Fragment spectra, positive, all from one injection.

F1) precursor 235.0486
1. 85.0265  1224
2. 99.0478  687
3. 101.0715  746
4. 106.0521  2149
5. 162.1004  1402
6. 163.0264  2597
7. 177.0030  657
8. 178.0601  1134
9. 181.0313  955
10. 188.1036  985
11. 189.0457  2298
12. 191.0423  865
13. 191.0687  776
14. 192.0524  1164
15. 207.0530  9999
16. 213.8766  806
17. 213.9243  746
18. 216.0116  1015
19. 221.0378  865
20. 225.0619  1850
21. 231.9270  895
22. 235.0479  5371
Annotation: Reads as metal adduct ion. A better scan would help confirm this. Estimated probability 0.84. Eluted at 0.5 min.

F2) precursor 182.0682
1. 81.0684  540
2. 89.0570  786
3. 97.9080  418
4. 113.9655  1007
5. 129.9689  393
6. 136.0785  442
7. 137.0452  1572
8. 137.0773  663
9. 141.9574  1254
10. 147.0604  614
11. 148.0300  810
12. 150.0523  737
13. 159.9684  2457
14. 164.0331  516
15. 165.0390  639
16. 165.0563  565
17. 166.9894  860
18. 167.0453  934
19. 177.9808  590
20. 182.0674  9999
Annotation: Best ion formula, uncertain: C6H8N5O2+. The call may need more than this one scan. Eluted at 0.5 min.

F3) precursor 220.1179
1. 87.0773  262
2. 90.0545  5854 C3H8NO2+
3. 100.0319  237
4. 103.0764  321
5. 116.0334  651 C4H6NO3+ (piece *C(=O)NCCC(=O)O)
6. 124.0769  660
7. 132.1019  254 C6H14NO2+
8. 138.0969  330
9. 154.0260  262
10. 170.9997  347
11. 181.0396  321
12. 183.0112  254
13. 184.0978  1269
14. 187.0038  262
15. 191.0657  288
16. 195.9399  237
17. 201.1244  262
18. 202.1072  3112 C9H16NO4+
19. 203.1087  271
20. 218.1070  271
21. 220.1190  9999 C9H18NO5+ precursor
Annotation: [M+H]+ of C9H17NO5, probably pantothenic acid, CC(C)(CO)C(O)C(=O)NCCC(=O)O. A better scan would help confirm this. Estimated probability 0.86. Eluted at 0.9 min.
Candidates for C9H17NO5 [M+H]+, with the chance of each: pantothenic acid, CC(C)(CO)C(O)C(=O)NCCC(=O)O: 86% | none of these: 14%

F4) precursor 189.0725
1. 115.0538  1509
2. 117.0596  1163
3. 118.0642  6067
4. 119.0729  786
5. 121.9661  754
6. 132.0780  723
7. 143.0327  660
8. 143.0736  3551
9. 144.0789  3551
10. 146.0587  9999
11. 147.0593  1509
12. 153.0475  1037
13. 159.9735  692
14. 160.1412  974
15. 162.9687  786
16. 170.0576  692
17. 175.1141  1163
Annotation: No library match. No formula scored well. By mass alone: 115.0538 C9H7+. Eluted at 1.5 min.

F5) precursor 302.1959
1. 84.9591  552
2. 102.0916  5429 C5H12NO+
3. 103.0955  927
4. 118.9982  574 C3H3O5+
5. 123.1148  1103
6. 133.0883  574 C9H11N+•
7. 156.0907  508
8. 187.1093  574
9. 188.9112  596
10. 189.0553  508
11. 189.8984  419
12. 241.1397  397
13. 251.9200  883
14. 255.0812  485
15. 300.1566  442
16. 302.1967  9999 C15H28NO5+ precursor
Annotation: Likely formula C15H27NO5 ([M+H]+, ion C15H28NO5+). A better scan would help confirm this. Estimated probability 0.89. Eluted at 1.5 min.
Candidates for C15H27NO5 [M+H]+, with the chance of each: CC1(C)CC(OC(=O)CCC(=O)O)CC(C)(C)N1CCO: 39% | CCON1C(C)(C)CC(OC(=O)CCC(=O)O)CC1(C)C: 8% | CC(O)N1C(C)(C)CC(OC(=O)CCC(=O)O)CC1(C)C: 4% | none of these: 49%

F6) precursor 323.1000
1. 105.0675  909
2. 141.1096  746
3. 161.1047  876
4. 163.0277  909
5. 163.0574  779
6. 181.0392  714
7. 207.0549  1363 C13H7N2O+
8. 212.9146  812
9. 217.0277  844
10. 225.0584  909
11. 231.0491  909
12. 233.0785  942
13. 243.1003  779 C15H15O3+
14. 251.0846  1006
15. 275.0800  746 C15H12N2NaO2+
16. 277.0935  9999 C15H14N2NaO2+
17. 277.1801  909
18. 286.8625  909
19. 293.1650  714
20. 295.1136  876
21. 305.1432  746
22. 309.0863  746
Annotation: Best ion formula, uncertain: C16H16N2NaO4+. Estimated probability 0.59. Eluted at 1.7 min.

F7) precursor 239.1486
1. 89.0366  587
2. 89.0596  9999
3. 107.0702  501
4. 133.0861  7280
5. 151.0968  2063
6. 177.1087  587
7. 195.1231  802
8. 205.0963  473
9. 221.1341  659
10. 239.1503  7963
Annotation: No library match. Candidate ion formulas, none certain: C10H23O6+ 0.90. Top candidate: [M+H]+ of C10H22O6. Assuming C10H23O6+: main product ions: 195.1231 C8H19O5+, 151.0968 C6H15O4+, 133.0861 C6H13O3+, 107.0702 C4H11O3+, 89.0596 C4H9O2+. Eluted at 1.8 min.

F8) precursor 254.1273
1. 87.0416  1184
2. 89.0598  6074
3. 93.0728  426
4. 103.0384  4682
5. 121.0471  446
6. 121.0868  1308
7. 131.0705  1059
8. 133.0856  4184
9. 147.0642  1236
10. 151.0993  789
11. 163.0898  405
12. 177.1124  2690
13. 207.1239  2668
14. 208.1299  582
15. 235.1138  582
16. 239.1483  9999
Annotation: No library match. No formula scored well. By mass alone: 131.0705 C6H11O3+, 103.0384 C4H7O3+, 89.0598 C4H9O2+. Commonly read as 89.0598 (polyethylene glycol unit), though other structures fit. Eluted at 1.8 min.

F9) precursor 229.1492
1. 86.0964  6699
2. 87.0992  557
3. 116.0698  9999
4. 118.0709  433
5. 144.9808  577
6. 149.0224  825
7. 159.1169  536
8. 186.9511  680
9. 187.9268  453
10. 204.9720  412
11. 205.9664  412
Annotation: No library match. No formula scored well. By mass alone: 86.0964 C5H12N+. Commonly read as 86.0964 (leucine or isoleucine immonium), though other structures fit. Eluted at 1.8 min.

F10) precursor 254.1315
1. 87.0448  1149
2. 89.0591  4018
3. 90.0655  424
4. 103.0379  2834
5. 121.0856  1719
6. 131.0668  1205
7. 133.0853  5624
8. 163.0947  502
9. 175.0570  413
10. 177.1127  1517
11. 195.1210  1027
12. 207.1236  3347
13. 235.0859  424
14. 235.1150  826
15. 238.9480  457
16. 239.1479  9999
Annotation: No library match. No formula scored well. Eluted at 1.8 min.

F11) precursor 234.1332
1. 85.0659  272
2. 86.0604  1442 C4H8NO+
3. 99.8681  321
4. 103.0356  239
5. 103.0757  609 C5H11O2+
6. 104.0713  3098 C4H10NO2+
7. 112.0383  445 C5H6NO2+
8. 112.9953  280
9. 124.0747  247 C7H10NO+
10. 130.0501  420 C5H8NO3+
11. 133.9668  231
12. 142.0882  288
13. 160.1002  486
14. 170.0522  255
15. 188.1293  758
16. 196.0301  363
17. 198.1118  1367 C10H16NO3+
18. 201.0268  247
19. 216.1229  4704 C10H18NO4+
20. 216.9481  263
21. 217.1242  445
22. 234.1336  9999 C10H20NO5+ precursor
Annotation: [M+H]+ of C10H19NO5; a weak lead is Hopantenic acid, CC(C)(CO)C(O)C(=O)NCCCC(=O)O or something close to it. Estimated probability 0.62. Eluted at 1.8 min.
Candidates for C10H19NO5 [M+H]+, with the chance of each: Hopantenic acid, CC(C)(CO)C(O)C(=O)NCCCC(=O)O: 34% | CC(CNC(=O)C(O)C(C)(C)CO)C(=O)O: 29% | CC(CC(=O)O)NC(=O)C(O)C(C)(C)CO: 3% | none of these: 34%

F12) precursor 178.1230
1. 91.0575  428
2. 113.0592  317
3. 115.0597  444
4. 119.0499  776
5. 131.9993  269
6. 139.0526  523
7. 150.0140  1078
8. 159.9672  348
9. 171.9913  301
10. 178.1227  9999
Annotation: Composition C11H16NO+; not identified further. A better scan would help confirm this. Eluted at 1.9 min.

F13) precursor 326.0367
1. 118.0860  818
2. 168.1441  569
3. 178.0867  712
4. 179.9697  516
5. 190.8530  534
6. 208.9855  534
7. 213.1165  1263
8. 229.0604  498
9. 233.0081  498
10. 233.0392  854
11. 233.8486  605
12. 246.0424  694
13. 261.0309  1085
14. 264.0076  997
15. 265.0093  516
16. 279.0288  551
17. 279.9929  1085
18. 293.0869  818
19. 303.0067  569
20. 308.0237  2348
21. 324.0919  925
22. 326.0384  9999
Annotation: Best ion formula, uncertain: C11H12N5O3S2+. A better scan would help confirm this. Eluted at 2.0 min.

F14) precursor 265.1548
1. 98.0684  958
2. 112.0356  1118
3. 120.0797  9999 C8H10N+
4. 121.0827  671
5. 131.0828  1022
6. 159.1172  895 C12H15+
7. 161.0128  735
8. 161.1904  831
9. 168.9277  895
10. 205.1983  895
11. 211.0613  1086
12. 218.1466  703
13. 225.0133  799
14. 247.1616  926
15. 265.1516  2396 C14H21N2O3+ precursor
Annotation: Best ion formula, uncertain: C14H21N2O3+. Estimated probability 0.61. Eluted at 2.1 min.
Candidates for C14H20N2O3 [M+H]+, with the chance of each: Phenylalanylvaline, CC(C)C(NC(=O)C(N)Cc1ccccc1)C(=O)O: 13% | none of these: 87%

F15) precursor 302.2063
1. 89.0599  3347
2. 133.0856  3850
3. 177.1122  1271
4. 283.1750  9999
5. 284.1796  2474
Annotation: Probably not a sample metabolite as such: magnesium adduct ion, MgC16H31O2Na+. Estimated probability 0.53. Eluted at 2.1 min.

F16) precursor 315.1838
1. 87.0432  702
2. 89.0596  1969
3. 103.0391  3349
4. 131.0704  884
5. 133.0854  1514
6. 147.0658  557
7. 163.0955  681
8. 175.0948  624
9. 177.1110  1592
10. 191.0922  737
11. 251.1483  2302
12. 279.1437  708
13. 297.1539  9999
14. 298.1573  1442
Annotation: Probably not a sample metabolite as such: magnesium adduct ion, MgC15H31O3S+. Estimated probability 0.50. Eluted at 2.2 min.

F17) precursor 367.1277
1. 85.0452  799 C5H6F+
2. 97.0262  776 C3H4F3+
3. 116.9635  867
4. 128.9699  708
5. 145.0166  1438
6. 175.0058  594
7. 191.0798  753 C8H10F3N2+
8. 207.0514  1689
9. 229.9274  662
10. 233.0665  2237 C10H10F3NO2+•
11. 236.1752  639
12. 245.0036  822
13. 251.0835  1872 C12H12FN2O3+
14. 253.0702  685
15. 273.0454  639
16. 275.1535  731
17. 277.0943  1894 C15H12F3N2+
18. 295.0228  845
19. 317.2054  662
20. 321.1211  9999 C17H16F3N2O+
21. 347.1588  913
22. 357.0854  936
Annotation: Likely formula C18H17F3N2O3 ([M+H]+, ion C18H18F3N2O3+). A better scan would help confirm this. Estimated probability 0.80. Eluted at 2.2 min.
Candidates for C18H17F3N2O3 [M+H]+, with the chance of each: Ridogrel, O=C(O)CCCCON=C(c1cccnc1)c1cccc(C(F)(F)F)c1: 25% | none of these: 75%

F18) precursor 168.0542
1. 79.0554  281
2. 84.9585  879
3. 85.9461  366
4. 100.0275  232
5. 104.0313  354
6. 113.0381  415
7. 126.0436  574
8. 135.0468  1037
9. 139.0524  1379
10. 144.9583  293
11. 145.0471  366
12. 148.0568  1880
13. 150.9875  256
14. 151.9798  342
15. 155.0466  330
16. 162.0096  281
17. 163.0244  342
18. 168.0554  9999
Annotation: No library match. No formula scored well. Losses from the precursor: C2H2O to 126.0436. By mass alone: 113.0381 C9H5+. Eluted at 2.2 min.

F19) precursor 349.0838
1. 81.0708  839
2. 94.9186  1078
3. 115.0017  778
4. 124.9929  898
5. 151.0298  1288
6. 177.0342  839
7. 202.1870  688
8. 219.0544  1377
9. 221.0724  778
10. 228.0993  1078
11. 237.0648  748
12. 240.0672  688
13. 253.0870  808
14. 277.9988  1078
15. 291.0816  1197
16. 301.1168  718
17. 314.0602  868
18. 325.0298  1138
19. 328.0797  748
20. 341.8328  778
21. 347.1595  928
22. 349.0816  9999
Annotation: [M+Na]+ of C14H18N2O5S, probably Tacapenem, CC(O)C1C(=O)N2C(C(=O)O)=C(SC3CNC(=O)C3)C(C)C12. Eluted at 2.2 min.

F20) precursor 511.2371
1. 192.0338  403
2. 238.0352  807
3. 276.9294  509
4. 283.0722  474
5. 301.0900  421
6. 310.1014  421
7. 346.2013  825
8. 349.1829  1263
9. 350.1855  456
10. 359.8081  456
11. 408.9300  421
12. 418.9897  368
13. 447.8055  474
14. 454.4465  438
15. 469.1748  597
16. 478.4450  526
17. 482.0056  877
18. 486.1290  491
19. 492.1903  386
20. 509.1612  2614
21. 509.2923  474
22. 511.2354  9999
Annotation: Best ion formula, uncertain: C20H40NaO13+. This ion alone may not settle the call. Eluted at 2.2 min.

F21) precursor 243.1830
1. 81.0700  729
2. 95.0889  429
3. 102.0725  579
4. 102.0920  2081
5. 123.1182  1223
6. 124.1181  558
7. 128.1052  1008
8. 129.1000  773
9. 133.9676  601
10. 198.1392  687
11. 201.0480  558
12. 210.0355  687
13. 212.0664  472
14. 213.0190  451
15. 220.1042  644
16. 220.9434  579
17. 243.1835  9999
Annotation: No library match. No formula scored well. By mass alone: 102.0920 C5H12NO+, 81.0700 C6H9+. Eluted at 2.3 min.

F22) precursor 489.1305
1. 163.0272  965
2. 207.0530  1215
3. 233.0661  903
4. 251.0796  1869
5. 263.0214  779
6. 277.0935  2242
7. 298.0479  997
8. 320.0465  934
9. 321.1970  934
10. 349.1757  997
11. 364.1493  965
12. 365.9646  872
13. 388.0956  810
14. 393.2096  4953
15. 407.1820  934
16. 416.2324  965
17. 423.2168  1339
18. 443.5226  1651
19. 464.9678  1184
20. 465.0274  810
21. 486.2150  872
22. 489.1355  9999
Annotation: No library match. No formula scored well. Eluted at 2.3 min.

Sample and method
Sample origin: Homo sapiens
Acquired on: maXis impact HD
Material: stool (fecal swab)
Extract: 90% ethanol-water
Method: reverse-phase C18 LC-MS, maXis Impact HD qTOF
Data set: American Gut Phase 1 - Metabolomics
Tags: human, stool, fecal, metabolome
Accession: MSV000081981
